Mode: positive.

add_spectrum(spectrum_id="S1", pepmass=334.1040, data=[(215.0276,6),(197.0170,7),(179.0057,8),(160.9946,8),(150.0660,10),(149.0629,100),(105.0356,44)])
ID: Ranked ion formulas (unconfirmed): C16H17FN3O2S+ 0.15. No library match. RT 359 s.

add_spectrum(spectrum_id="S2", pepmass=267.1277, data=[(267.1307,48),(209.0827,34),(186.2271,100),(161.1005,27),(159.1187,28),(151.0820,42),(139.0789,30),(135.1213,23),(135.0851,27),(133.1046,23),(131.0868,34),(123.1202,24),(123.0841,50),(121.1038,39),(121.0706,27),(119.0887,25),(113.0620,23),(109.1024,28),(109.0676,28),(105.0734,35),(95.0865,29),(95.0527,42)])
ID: Precursor loses C5H8O4 to 135.0851, C6H10O4 to 121.0706, C6H10O5 to 105.0734. Small ions: 109.1024 C8H13+, 95.0865 C7H11+. Formula: undetermined. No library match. RT 369 s.

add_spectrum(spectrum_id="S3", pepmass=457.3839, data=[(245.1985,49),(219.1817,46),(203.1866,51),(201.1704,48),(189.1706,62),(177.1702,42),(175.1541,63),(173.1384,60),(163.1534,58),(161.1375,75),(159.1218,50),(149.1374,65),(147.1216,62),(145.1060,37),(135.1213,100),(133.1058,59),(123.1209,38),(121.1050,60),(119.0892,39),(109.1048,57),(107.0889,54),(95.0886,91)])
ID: Formula: undetermined. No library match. RT 380 s.

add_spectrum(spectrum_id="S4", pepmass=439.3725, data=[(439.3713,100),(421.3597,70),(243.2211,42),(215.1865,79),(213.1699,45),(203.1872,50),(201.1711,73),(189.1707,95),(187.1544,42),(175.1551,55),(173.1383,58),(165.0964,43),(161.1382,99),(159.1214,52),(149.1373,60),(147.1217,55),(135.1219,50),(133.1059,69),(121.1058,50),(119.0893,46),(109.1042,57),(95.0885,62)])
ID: Precursor loses H2O to 421.3597. Small ions: 161.1382 C6H17N4O+. Formula: undetermined. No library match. RT 380 s.

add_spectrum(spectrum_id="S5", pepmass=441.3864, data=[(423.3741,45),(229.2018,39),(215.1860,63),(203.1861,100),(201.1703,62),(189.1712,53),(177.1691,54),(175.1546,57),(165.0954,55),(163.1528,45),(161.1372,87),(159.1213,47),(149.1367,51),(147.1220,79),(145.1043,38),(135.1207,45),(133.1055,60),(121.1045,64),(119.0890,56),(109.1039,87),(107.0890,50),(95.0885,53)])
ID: Precursor loses H2O to 423.3741. Formula: undetermined. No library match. RT 390 s.

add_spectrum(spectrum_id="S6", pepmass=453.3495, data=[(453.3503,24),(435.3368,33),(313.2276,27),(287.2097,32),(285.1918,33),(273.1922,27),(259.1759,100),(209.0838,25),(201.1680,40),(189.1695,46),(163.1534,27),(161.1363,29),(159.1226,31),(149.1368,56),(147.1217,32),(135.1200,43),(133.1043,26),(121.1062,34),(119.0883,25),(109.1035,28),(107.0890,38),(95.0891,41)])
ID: Precursor loses H2O to 435.3368. Small ions: 159.1226 C6H15N4O+. Formula: undetermined. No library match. RT 397 s.

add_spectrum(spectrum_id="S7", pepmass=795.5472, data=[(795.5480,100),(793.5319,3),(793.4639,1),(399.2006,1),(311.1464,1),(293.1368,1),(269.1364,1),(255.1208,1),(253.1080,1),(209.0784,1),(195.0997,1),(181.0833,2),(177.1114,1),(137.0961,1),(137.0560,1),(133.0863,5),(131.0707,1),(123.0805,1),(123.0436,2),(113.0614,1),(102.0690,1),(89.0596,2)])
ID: Small ions: 89.0596 C4H9O2+. Formula: undetermined. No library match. RT 416 s.

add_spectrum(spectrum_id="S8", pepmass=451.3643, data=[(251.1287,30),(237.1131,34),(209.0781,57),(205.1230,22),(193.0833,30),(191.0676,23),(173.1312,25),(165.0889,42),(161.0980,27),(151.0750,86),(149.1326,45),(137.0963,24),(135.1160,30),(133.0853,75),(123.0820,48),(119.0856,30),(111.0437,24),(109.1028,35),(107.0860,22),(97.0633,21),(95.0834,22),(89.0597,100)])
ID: Small ions: 149.1326 C11H17+, 119.0856 C9H11+, 107.0860 C8H11+, 89.0597 C4H9O2+. Formula: undetermined. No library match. RT 417 s.

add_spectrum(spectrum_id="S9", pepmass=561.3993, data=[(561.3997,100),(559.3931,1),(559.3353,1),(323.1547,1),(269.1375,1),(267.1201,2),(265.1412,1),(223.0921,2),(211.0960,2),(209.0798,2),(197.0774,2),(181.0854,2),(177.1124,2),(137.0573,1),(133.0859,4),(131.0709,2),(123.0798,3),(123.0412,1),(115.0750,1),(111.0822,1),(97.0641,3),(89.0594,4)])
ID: Small ions: 89.0594 C4H9O2+. Formula: undetermined. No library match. RT 418 s.

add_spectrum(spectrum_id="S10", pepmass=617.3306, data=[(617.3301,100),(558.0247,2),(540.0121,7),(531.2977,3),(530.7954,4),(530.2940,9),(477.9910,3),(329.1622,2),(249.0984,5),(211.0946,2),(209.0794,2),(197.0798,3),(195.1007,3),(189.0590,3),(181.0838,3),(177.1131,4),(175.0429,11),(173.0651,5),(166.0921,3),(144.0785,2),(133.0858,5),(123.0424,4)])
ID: Formula: undetermined. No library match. RT 447 s.

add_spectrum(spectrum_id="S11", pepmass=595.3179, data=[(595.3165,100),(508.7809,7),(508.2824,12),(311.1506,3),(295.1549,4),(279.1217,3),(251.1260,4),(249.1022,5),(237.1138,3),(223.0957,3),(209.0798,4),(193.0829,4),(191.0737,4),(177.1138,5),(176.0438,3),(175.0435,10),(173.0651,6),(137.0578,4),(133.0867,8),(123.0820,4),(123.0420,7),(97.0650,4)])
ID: Formula: undetermined. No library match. RT 448 s.

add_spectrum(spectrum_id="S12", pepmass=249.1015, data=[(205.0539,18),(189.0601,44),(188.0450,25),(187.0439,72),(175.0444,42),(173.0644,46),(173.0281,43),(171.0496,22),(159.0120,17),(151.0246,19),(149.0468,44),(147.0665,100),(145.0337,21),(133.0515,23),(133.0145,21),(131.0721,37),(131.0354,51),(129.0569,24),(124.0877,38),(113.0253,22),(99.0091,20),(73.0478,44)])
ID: Small ions: 99.0091 C4H3O3+. Formula: undetermined. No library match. RT 462 s.

add_spectrum(spectrum_id="S13", pepmass=591.4290, data=[(589.4250,8),(412.3690,33),(411.3652,100,"C29H47O+"),(329.1617,8,"C16H25O7+"),(195.1033,5,"C11H15O3+"),(181.0846,5,"C10H13O3+"),(137.0580,7,"C8H9O2+"),(123.0812,7),(123.0427,11,"C7H7O2+")])
ID: Likely formula C35H58O7 ([M+H]+, ion C35H59O7+). RT 468 s.
Ranked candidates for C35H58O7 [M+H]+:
0.47 CCC(CCC(C)C1CCC2C3C(=O)C=C4CC(OC5OC(CO)C(O)C(O)C5O)CCC4(C)C3CCC12C)C(C)C
0.53 something else

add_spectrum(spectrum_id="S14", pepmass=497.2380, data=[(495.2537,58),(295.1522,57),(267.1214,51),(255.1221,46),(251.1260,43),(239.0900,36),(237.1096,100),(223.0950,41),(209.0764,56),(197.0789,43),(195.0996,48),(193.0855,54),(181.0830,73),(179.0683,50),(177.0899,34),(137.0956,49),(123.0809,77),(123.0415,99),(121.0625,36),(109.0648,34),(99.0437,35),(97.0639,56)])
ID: Formula: undetermined. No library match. RT 495 s.

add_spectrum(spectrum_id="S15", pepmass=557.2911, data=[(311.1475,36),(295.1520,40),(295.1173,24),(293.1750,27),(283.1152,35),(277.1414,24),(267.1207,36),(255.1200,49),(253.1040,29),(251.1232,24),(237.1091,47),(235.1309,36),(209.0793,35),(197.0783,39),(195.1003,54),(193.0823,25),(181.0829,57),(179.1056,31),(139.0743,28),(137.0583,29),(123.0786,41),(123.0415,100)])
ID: Ranked ion formulas (unconfirmed): C26H46NaO11+ 0.10. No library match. RT 508 s.

add_spectrum(spectrum_id="S16", pepmass=425.2130, data=[(423.1984,23),(295.1518,44),(237.1093,100,"C11H18NaO4+"),(223.0933,36,"C10H16NaO4+"),(221.1152,33),(209.0781,39,"C9H14NaO4+"),(195.1013,39,"C11H15O3+"),(193.0829,40,"C9H14NaO3+"),(183.0603,25),(181.0818,48,"C8H14NaO3+"),(179.1043,34,"C9H16NaO2+"),(179.0667,52,"C8H12NaO3+"),(177.0876,26,"C9H14NaO2+"),(137.0953,27,"C9H13O+"),(137.0560,29,"C6H10NaO2+"),(123.1151,26),(123.0798,61),(123.0406,67,"C5H8NaO2+"),(121.0613,26,"C6H10NaO+"),(119.0851,22,"C9H11+"),(109.1003,31,"C8H13+"),(97.0636,31)])
ID: Likely formula C20H34O8 ([M+Na]+, ion C20H34NaO8+). RT 553 s.

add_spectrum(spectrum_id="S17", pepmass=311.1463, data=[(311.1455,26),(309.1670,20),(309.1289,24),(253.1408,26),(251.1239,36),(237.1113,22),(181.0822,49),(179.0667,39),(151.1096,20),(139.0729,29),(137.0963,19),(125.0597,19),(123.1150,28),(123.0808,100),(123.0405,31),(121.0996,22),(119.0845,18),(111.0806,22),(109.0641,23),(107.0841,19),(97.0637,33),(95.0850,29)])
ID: Precursor loses C2H4O2 to 251.1239. Ranked ion formulas (unconfirmed): C14H24NaO6+ 0.10. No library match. RT 568 s.

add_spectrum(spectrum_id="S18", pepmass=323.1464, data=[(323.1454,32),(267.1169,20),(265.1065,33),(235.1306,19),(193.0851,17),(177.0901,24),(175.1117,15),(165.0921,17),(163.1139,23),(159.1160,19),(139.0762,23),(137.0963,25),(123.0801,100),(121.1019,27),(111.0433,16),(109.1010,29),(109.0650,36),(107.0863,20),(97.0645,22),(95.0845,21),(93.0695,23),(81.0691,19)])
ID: Precursor loses C6H10O4 to 177.0901. Small ions: 121.1019 C9H13+, 107.0863 C8H11+. Ranked ion formulas (unconfirmed): C17H23O6+ 0.11. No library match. RT 611 s.

add_spectrum(spectrum_id="S19", pepmass=257.1412, data=[(179.1066,19,"C11H15O2+ (C2H6O3 lost)"),(177.0900,5,"C11H13O2+ (C2H8O3 lost)"),(149.0956,5,"C10H13O+"),(139.1136,5),(139.0744,30,"C8H11O2+"),(138.0986,12),(137.0964,100,"C9H13O+"),(123.0804,27),(122.0964,8),(122.0720,10),(121.1015,5,"C9H13+"),(119.0883,7),(111.0812,7,"C7H11O+"),(111.0429,6,"C6H7O2+"),(109.1013,18,"C8H13+"),(107.0851,6,"C8H11+"),(105.0695,7,"C8H9+"),(100.0763,8),(99.0448,5,"C5H7O2+"),(98.0608,9),(97.0651,10,"C6H9O+"),(95.0848,16,"C7H11+")])
ID: Tentative composition C13H21O5+. This ion alone may not settle the call. RT 640 s.

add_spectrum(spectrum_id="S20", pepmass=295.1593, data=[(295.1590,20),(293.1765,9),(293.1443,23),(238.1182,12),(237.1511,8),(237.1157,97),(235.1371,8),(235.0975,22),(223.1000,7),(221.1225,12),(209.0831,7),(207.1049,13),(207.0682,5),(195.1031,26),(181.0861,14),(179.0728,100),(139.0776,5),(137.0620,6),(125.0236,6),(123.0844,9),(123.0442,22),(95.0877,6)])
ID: Ranked ion formulas (unconfirmed): C13H27O5S+ 0.31. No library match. RT 776 s.

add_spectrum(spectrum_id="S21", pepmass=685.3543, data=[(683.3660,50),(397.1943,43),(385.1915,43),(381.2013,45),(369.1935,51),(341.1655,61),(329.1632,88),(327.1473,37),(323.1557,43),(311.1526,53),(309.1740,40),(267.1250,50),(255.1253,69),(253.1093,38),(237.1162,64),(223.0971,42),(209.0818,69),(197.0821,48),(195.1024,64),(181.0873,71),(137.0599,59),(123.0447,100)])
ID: Formula: undetermined. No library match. RT 788 s.

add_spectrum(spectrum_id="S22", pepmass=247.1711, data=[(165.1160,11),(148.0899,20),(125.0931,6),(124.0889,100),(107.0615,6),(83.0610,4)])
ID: Possibly a dimer of the ion at 124.0889. Ranked ion formulas (unconfirmed): C16H23O2+ 0.29. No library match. RT 793 s.

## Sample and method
Organism or sample type: Homo sapiens
Acquired on: maXis
Material: feces (swab extract)
Extract: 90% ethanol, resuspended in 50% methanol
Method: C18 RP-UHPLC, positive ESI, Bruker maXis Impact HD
Title: feeding study
